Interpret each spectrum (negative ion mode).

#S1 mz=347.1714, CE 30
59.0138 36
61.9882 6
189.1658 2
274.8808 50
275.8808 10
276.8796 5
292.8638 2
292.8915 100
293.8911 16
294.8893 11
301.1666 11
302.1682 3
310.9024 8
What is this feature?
Precursor loses CH2O2 to 301.1666. By mass alone: 59.0138 C2H3O2-. Retention 190 s.

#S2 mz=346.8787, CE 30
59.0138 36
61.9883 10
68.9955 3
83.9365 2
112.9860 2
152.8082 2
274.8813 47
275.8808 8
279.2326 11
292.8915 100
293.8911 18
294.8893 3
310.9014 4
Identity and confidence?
Reads as inorganic or metal-containing ion. Retention 181 s.

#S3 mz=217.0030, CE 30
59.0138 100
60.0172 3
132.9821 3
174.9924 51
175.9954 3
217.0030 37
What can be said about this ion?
Precursor loses C2H2O to 174.9924. By mass alone: 59.0138 C2H3O2-. Retention 203 s.

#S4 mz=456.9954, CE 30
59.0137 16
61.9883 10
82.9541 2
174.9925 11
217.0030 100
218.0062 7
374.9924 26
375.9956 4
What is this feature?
Reads as metal adduct ion. Retention 201 s.

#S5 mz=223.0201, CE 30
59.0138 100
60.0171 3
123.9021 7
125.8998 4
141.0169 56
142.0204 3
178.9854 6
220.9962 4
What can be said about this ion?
Probably not a sample metabolite as such: salt cluster ion, C6H9O6Na2-. Retention 189 s.

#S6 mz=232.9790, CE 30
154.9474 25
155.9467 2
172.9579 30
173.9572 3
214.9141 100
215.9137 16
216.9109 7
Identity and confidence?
Reads as inorganic or metal-containing ion. The spectrum may be mixed. Retention 180 s.

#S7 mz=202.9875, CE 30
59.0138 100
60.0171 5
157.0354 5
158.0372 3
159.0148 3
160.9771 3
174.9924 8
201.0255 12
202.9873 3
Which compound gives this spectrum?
By mass alone: 59.0138 C2H3O2-. Ranked ion formulas (unconfirmed): C3H9O6P2- (43% of fragment height). The spectrum may be mixed. Retention 203 s.

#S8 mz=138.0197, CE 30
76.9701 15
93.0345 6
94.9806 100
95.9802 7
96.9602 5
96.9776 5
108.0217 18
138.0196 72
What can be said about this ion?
The ion is C6H4NO3-. Some main peaks are unassigned, so the spectrum may be mixed. Retention 198 s.

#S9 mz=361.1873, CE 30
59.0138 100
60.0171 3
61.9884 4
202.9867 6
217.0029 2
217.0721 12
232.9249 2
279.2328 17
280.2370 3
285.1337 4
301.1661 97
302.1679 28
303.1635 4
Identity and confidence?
Precursor loses C2H4O2 to 301.1661. Ranked ion formulas (unconfirmed): C17H29O8- (48% of fragment height). The first would be C17H30O8 as [M-H]-. If C17H29O8-: main product ions: 301.1661 C15H25O6-, 285.1337 C14H21O6-, 217.0721 C9H13O6-, 59.0138 C2H3O2-. Retention 185 s.

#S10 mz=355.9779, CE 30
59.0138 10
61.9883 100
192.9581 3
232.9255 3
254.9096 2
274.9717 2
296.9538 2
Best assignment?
By mass alone: 59.0138 C2H3O2-. Ranked ion formulas (unconfirmed): C9H11ClN3O6S2- (80% of fragment height); C13H11BrNO6- (66% of fragment height). Retention 182 s.

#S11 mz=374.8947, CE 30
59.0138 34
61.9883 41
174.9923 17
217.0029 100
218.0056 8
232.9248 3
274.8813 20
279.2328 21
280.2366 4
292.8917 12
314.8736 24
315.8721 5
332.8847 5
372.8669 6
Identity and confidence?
Reads as inorganic or metal-containing ion. A better scan would help confirm this. The spectrum may be mixed. Retention 187 s.

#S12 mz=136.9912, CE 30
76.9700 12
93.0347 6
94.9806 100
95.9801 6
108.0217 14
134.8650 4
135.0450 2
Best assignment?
Reads as inorganic or metal-containing ion. Retention 199 s.

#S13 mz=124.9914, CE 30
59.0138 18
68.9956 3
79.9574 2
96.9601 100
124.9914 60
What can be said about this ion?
Likely Ethyl sulfate, CCOS(=O)(=O)O (C2H6O4S, [M-H]-). Class: Organic sulfuric acids and derivatives. Retention 202 s.
Assigned peaks: m/z 59.0138 C2H3O2- loss of H2O2S; m/z 96.9601 HO4S- hydrogen sulfate; m/z 124.9914 C2H5O4S- (precursor)
Possible structures for C2H6O4S [M-H]- (probability): 88% Ethyl sulfate, CCOS(=O)(=O)O; 12% not listed

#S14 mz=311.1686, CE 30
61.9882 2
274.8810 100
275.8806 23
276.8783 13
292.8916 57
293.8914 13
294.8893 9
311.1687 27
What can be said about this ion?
C17H27O3S-; most likely C17H28O3S as [M-H]-. No structure assigned. Some main peaks are unassigned, so the spectrum may be mixed. The spectrum may be mixed. Retention 176 s.

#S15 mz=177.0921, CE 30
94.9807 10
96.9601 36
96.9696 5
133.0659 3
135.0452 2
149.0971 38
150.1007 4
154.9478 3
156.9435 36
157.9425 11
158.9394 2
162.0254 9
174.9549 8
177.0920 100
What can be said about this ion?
C11H13O2-; most likely C11H14O2 as [M-H]-. No structure assigned. Retention 181 s.

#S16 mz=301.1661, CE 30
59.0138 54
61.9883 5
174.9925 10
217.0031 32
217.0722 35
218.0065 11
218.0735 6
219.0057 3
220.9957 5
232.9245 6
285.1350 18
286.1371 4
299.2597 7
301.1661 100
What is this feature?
Tentative composition C15H25O6-. The call may need more than this one scan. Retention 185 s.
Assigned peaks: m/z 59.0138 C2H3O2-; m/z 217.0722 C9H13O6- loss of C6H12; m/z 285.1350 C14H21O6- loss of CH4; m/z 301.1661 C15H25O6- (precursor)

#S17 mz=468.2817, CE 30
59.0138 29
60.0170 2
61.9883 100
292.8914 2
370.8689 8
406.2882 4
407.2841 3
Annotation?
By mass alone: 59.0138 C2H3O2-. Ranked ion formulas (unconfirmed): C21H42NO10- (52% of fragment height). Retention 191 s.

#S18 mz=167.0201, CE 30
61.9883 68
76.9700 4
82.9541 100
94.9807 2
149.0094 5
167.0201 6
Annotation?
Probably not a sample metabolite as such: magnesium adduct ion, MgC3H10NO3Cl-. Retention 190 s.

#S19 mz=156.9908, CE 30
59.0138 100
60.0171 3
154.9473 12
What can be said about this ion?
Precursor loses H3PO4 to 59.0138. By mass alone: 59.0138 C2H3O2-. The spectrum may be mixed. Retention 178 s.

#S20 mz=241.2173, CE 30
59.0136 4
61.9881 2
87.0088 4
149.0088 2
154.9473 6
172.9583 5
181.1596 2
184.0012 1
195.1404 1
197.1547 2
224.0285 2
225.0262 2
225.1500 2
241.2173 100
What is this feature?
Tentative composition C15H29O2-. Retention 183 s.

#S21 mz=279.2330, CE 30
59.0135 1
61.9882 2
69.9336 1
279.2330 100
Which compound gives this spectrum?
The ion is C18H31O2-. Retention 183 s.

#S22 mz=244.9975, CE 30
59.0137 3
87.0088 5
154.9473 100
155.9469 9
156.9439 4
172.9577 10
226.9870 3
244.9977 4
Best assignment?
Reads as inorganic or metal-containing ion. Retention 184 s.

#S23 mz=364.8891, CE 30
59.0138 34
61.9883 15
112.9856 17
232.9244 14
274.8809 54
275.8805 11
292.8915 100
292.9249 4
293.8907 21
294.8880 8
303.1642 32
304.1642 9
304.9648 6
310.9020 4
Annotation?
Reads as inorganic or metal-containing ion. Retention 187 s.

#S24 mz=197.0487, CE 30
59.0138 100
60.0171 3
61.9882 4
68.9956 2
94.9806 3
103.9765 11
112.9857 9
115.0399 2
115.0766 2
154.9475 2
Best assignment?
By mass alone: 59.0138 C2H3O2-. Ranked ion formulas (unconfirmed): C6H13O5S- (47% of fragment height). The first would be C6H14O5S as [M-H]-. Retention 184 s.

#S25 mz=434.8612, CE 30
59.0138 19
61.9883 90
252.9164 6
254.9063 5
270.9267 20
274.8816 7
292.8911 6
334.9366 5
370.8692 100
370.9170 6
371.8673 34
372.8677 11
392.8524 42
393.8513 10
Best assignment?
Reads as inorganic or metal-containing ion. Retention 181 s.

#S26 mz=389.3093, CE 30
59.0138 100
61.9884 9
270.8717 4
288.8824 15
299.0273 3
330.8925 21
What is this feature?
By mass alone: 59.0138 C2H3O2-. Ranked ion formulas (unconfirmed): C22H45O3S- (33% of fragment height). Retention 201 s.

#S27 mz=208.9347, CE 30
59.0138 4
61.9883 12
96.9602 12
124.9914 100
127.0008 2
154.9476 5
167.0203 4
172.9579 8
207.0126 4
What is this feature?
Ranked ion formulas (unconfirmed): C5H3Cl2N2OS- (47% of fragment height). Retention 188 s.

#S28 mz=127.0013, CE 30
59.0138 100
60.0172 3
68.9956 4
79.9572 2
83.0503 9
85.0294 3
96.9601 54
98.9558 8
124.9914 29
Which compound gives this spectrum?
By mass alone: 59.0138 C2H3O2-. Retention 189 s.

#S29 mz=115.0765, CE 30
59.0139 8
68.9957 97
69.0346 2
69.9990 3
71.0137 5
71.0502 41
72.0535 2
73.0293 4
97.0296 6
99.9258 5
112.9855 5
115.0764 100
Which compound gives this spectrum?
C6H11O2-; most likely C6H12O2 as [M-H]-. No structure assigned. Retention 197 s.

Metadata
Organism: Homo sapiens
Instrument: Thermo Q Exactive Orbitrap
Study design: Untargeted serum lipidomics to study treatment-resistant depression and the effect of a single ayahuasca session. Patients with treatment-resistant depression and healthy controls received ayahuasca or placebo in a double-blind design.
Treatment: placebo
Clinical group: healthy control
Material: blood serum
This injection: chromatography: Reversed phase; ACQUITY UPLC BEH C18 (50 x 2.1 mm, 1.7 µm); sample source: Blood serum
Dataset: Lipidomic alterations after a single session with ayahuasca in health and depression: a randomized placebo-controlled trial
